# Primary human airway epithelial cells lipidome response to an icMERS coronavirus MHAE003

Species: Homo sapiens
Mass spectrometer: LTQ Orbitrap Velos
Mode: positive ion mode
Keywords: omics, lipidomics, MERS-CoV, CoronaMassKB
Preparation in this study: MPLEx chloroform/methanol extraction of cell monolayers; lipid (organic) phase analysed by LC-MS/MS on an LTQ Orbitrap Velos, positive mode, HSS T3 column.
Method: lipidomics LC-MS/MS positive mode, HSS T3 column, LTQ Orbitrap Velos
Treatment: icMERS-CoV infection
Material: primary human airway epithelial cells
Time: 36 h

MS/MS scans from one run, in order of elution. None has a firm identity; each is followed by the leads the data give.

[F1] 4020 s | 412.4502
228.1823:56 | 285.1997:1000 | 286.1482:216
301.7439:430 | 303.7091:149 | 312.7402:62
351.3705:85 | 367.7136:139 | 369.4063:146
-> Ion formula probably C27H58NO+. Some main peaks are unassigned, so the spectrum may be mixed.

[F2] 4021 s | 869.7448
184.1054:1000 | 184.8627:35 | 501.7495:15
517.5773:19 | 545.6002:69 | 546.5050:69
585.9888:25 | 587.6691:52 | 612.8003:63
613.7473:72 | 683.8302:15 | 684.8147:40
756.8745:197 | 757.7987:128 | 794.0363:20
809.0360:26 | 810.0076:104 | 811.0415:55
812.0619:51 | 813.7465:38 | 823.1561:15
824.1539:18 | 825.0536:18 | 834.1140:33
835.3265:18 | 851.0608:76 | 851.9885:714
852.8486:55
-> Ion formula probably C51H102N2O6P+. This scan alone may not settle the call. Some main peaks are unassigned, so the spectrum may be mixed.

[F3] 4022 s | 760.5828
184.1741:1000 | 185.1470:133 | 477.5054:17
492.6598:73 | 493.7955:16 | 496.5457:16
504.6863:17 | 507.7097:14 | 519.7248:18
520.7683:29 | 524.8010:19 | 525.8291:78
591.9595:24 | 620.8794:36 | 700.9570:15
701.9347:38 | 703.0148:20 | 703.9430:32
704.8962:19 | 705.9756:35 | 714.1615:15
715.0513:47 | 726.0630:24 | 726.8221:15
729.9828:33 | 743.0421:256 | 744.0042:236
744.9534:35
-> Ion formula probably C42H83NO8P+. Some main peaks are unassigned, so the spectrum may be mixed.

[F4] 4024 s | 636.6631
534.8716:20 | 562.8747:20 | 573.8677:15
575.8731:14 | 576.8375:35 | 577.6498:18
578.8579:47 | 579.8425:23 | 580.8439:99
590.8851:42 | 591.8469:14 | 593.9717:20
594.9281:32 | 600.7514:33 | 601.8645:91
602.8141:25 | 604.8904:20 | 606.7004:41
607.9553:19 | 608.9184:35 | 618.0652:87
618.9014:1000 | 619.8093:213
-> Composition C42H86NO2+; not identified further. This scan alone may not settle the call.

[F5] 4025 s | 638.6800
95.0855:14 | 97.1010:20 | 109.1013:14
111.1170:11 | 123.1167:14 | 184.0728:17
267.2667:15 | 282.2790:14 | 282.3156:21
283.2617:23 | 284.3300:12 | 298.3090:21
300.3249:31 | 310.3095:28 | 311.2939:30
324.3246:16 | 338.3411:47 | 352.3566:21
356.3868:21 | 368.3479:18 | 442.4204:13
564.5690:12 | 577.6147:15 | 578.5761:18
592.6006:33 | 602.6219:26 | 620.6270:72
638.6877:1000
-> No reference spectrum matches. Formula: undetermined. Fragments with one fitting formula: 123.1167 C9H15+, 111.1170 C8H15+, 109.1013 C8H13+, 97.1010 C7H13+, 95.0855 C7H11+.

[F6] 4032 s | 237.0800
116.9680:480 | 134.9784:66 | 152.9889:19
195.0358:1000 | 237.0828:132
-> Likely calcium adduct ion: CaC8H21O3S+.

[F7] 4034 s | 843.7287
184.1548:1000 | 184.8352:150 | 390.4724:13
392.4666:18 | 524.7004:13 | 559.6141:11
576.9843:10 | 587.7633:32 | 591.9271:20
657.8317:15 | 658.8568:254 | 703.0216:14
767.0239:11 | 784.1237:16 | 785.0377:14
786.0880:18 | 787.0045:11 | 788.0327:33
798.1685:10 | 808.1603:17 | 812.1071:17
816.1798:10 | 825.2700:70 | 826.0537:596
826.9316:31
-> Composition C49H100N2O6P+; not identified further. This scan alone may not settle the call. Some main peaks are unassigned, so the spectrum may be mixed.

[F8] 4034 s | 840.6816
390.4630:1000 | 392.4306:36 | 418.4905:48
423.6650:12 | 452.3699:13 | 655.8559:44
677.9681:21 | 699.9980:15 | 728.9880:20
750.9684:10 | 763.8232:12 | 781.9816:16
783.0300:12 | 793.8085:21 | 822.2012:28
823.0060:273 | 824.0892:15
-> Ion formula probably C49H95NO7P+. Some main peaks are unassigned, so the spectrum may be mixed.

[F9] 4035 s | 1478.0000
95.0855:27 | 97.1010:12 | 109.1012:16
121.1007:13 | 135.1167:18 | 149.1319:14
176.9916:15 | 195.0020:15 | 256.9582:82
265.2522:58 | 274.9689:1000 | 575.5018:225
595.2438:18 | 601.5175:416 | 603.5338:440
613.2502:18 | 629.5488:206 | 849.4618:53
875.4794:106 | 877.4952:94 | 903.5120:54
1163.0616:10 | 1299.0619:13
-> Tentatively the lipid CL 72:5 (C81H148O17P2, [M+Na]+). Some main peaks are unassigned, so the spectrum may be mixed.

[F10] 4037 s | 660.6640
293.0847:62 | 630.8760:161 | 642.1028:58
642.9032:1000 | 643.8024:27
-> Composition C44H86NO2+; not identified further. This scan alone may not settle the call. Some main peaks are unassigned, so the spectrum may be mixed.

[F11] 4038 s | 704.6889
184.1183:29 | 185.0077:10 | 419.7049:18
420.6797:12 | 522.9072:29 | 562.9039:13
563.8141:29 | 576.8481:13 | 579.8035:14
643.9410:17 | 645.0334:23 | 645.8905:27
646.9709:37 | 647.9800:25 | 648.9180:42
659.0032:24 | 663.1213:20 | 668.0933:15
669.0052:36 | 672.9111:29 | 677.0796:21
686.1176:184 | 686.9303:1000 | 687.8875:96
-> Ion formula probably C46H90NO3+. Another ion of the same compound would help confirm this.

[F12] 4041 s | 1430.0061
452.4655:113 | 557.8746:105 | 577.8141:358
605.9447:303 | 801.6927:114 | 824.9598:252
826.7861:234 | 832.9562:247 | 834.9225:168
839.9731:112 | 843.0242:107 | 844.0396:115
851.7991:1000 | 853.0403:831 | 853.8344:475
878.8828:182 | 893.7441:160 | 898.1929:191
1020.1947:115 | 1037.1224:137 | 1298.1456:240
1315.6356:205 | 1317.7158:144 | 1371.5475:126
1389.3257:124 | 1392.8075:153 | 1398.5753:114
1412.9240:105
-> Ion formula probably C79H147O17P2+. Another ion of the same compound would help confirm this. Some main peaks are unassigned, so the spectrum may be mixed.

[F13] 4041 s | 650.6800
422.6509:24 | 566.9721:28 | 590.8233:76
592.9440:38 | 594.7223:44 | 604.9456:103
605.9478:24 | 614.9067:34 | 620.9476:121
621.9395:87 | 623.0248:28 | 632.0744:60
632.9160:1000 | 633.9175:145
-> Ion formula probably C43H88NO2+. This scan alone may not settle the call.

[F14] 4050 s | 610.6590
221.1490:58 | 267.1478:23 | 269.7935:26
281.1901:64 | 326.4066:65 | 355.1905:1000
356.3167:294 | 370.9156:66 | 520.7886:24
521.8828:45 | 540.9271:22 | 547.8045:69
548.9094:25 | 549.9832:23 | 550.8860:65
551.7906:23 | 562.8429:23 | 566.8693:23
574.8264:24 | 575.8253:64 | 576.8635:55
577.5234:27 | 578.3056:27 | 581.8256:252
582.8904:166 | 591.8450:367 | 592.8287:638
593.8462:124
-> Reads as siloxane background ion. This scan alone may not settle the call.

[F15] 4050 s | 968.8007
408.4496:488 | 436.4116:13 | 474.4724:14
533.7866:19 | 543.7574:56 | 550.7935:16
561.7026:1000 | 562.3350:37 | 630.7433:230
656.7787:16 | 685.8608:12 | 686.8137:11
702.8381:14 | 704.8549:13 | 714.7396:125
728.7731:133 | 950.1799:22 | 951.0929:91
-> Ion formula probably C57H111NO8P+. This scan alone may not settle the call.
